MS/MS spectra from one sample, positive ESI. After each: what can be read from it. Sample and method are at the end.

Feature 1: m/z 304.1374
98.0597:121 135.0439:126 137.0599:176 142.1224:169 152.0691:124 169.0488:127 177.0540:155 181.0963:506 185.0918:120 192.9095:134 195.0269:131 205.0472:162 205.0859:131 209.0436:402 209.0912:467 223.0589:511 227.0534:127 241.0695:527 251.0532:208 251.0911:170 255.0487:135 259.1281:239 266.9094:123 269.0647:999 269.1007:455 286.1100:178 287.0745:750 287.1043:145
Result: By mass alone: 142.1224 C8H16NO+, 98.0597 C5H8NO+. Formula: undetermined. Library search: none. Retention 0.8 min.

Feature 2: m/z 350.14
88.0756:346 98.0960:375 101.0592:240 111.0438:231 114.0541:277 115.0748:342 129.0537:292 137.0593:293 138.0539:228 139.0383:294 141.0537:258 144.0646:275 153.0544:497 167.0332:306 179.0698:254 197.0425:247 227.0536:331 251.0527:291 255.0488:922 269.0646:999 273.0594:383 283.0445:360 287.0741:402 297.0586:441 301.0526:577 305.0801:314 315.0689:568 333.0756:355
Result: By mass alone: 153.0544 C8H9O3+, 144.0646 C6H10NO3+, 139.0383 C7H7O3+, 115.0748 C6H11O2+, 114.0541 C5H8NO2+, 111.0438 C6H7O2+, 101.0592 C5H9O2+, 98.0960 C6H12N+, 88.0756 C4H10NO+. Formula: undetermined. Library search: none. Retention 0.8 min.

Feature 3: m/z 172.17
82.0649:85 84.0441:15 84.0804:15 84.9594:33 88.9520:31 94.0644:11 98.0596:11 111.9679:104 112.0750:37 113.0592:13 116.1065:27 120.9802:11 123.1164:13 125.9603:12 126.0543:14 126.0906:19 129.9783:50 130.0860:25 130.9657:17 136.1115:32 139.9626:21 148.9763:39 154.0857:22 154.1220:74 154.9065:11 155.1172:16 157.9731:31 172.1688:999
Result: By mass alone: 116.1065 C6H14NO+, 84.0804 C5H10N+. Formula: undetermined. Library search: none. Retention 0.8 min.

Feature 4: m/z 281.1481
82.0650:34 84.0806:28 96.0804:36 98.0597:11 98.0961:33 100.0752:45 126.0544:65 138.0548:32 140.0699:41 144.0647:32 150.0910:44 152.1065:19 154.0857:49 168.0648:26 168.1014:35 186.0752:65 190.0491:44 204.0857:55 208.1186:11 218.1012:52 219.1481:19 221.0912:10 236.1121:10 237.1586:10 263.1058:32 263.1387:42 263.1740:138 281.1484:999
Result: By mass alone: 168.0648 C8H10NO3+, 154.0857 C8H12NO2+, 152.1065 C9H14NO+, 150.0910 C9H12NO+, 144.0647 C6H10NO3+, 140.0699 C7H10NO2+, 138.0548 C7H8NO2+, 126.0544 C6H8NO2+, 100.0752 C5H10NO+, 98.0961 C6H12N+, 98.0597 C5H8NO+, 96.0804 C6H10N+, 84.0806 C5H10N+, 82.0650 C5H8N+. Possible markers: 84.0806 (lysine or pipecolate immonium). Formula: undetermined. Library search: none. Retention 0.9 min.

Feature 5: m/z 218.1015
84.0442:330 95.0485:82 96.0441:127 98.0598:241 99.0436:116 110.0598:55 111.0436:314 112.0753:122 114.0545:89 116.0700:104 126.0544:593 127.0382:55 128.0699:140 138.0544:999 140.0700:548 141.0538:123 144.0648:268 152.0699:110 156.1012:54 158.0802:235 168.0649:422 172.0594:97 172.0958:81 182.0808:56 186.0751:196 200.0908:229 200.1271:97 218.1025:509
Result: By mass alone: 156.1012 C8H14NO2+, 152.0699 C8H10NO2+, 144.0648 C6H10NO3+, 141.0538 C7H9O3+, 140.0700 C7H10NO2+, 128.0699 C6H10NO2+, 126.0544 C6H8NO2+, 116.0700 C5H10NO2+, 114.0545 C5H8NO2+, 112.0753 C6H10NO+, 111.0436 C6H7O2+, 110.0598 C6H8NO+, 99.0436 C5H7O2+, 98.0598 C5H8NO+, 96.0441 C5H6NO+, 95.0485 C6H7O+, 84.0442 C4H6NO+. Possible markers: 84.0442 (glutamate or glutamine fragment). Formula: undetermined. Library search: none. Retention 0.9 min.

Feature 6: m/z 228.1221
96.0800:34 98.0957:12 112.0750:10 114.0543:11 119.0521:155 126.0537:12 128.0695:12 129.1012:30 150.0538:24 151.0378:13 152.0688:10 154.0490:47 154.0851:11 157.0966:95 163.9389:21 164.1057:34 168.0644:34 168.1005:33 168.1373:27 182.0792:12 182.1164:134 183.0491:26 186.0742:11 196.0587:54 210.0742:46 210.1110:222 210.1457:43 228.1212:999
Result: By mass alone: 157.0966 C7H13N2O2+, 154.0490 C7H8NO3+, 98.0957 C6H12N+, 96.0800 C6H10N+. Formula: undetermined. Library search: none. Retention 0.9 min.

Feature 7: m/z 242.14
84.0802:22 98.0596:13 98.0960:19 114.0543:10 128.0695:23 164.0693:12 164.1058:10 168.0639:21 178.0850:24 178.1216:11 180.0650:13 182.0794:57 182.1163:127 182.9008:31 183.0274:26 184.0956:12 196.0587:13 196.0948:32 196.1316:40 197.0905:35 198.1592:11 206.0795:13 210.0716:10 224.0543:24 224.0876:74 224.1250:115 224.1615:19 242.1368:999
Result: By mass alone: 114.0543 C5H8NO2+, 98.0960 C6H12N+, 98.0596 C5H8NO+, 84.0802 C5H10N+. Possible markers: 84.0802 (lysine or pipecolate immonium). Formula: undetermined. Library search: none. Retention 0.9 min.

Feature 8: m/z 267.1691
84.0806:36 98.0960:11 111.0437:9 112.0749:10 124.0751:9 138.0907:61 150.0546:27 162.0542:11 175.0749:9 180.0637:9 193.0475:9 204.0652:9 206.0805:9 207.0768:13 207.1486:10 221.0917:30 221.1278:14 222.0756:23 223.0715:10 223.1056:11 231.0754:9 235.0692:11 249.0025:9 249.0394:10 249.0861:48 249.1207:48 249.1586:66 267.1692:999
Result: By mass alone: 138.0907 C8H12NO+, 124.0751 C7H10NO+, 111.0437 C6H7O2+, 98.0960 C6H12N+, 84.0806 C5H10N+. Possible markers: 84.0806 (lysine or pipecolate immonium). Formula: undetermined. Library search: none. Retention 1.0 min.

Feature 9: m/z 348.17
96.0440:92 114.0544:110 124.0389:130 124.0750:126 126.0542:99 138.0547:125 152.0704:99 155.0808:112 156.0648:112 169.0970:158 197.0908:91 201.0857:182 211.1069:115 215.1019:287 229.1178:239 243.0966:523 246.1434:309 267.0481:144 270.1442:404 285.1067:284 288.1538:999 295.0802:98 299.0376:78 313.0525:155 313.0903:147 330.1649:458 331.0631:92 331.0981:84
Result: By mass alone: 169.0970 C8H13N2O2+, 155.0808 C7H11N2O2+, 152.0704 C8H10NO2+, 138.0547 C7H8NO2+, 126.0542 C6H8NO2+, 124.0750 C7H10NO+, 124.0389 C6H6NO2+, 114.0544 C5H8NO2+, 96.0440 C5H6NO+. Formula: undetermined. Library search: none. Retention 1.0 min.

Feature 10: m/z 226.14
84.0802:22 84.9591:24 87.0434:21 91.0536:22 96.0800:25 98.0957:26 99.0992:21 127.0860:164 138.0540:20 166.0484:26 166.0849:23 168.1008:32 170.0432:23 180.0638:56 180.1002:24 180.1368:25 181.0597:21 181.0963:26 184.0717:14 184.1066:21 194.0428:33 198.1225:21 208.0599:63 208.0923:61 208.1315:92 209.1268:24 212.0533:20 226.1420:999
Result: By mass alone: 98.0957 C6H12N+, 87.0434 C4H7O2+, 84.0802 C5H10N+. Formula: undetermined. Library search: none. Retention 1.0 min.

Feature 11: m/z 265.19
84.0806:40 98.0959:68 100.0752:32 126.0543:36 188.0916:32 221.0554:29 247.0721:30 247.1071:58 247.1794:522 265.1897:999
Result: By mass alone: 126.0543 C6H8NO2+, 100.0752 C5H10NO+, 98.0959 C6H12N+, 84.0806 C5H10N+. Formula: undetermined. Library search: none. Retention 1.0 min.

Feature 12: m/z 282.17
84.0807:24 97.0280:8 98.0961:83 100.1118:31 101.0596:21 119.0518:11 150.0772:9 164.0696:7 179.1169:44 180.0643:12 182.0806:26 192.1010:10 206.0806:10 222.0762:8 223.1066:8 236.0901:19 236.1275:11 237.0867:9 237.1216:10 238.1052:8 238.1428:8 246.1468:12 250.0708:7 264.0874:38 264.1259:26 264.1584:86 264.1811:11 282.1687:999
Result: By mass alone: 101.0596 C5H9O2+, 100.1118 C6H14N+, 98.0961 C6H12N+, 97.0280 C5H5O2+, 84.0807 C5H10N+. Possible markers: 84.0807 (lysine or pipecolate immonium). Formula: undetermined. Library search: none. Retention 1.0 min.

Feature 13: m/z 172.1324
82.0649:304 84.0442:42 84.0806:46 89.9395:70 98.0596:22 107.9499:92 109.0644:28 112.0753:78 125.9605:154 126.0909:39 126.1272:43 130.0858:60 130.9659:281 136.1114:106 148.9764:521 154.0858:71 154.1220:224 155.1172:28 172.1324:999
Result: By mass alone: 154.1220 C9H16NO+, 130.0858 C6H12NO2+, 126.1272 C8H16N+, 126.0909 C7H12NO+, 112.0753 C6H10NO+, 84.0806 C5H10N+, 84.0442 C4H6NO+, 82.0649 C5H8N+. Formula: undetermined. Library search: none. Retention 1.1 min.

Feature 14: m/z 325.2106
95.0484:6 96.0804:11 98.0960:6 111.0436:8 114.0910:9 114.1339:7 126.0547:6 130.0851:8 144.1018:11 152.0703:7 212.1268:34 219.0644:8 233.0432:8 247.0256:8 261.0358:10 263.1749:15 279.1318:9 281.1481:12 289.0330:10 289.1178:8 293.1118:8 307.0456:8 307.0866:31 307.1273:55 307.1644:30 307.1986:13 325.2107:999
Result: By mass alone: 152.0703 C8H10NO2+, 144.1018 C7H14NO2+, 126.0547 C6H8NO2+, 114.0910 C6H12NO+, 111.0436 C6H7O2+, 98.0960 C6H12N+, 96.0804 C6H10N+. Formula: undetermined. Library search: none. Retention 1.1 min.

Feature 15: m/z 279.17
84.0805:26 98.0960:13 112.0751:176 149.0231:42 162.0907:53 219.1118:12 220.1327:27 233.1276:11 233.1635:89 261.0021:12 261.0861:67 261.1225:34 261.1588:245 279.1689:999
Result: By mass alone: 112.0751 C6H10NO+, 98.0960 C6H12N+, 84.0805 C5H10N+. Formula: undetermined. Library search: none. Retention 1.1 min.

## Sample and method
Source given for the study: environmental samples
MS platform: Q Exactive
Preparation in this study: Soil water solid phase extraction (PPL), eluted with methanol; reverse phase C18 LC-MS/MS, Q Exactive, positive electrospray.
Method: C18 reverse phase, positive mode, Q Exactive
Setting: Amazon rain-forest soil
Material: soil dissolved organic matter
Extract: solid phase extraction (PPL), methanol
Title: Soil DOM
Keywords: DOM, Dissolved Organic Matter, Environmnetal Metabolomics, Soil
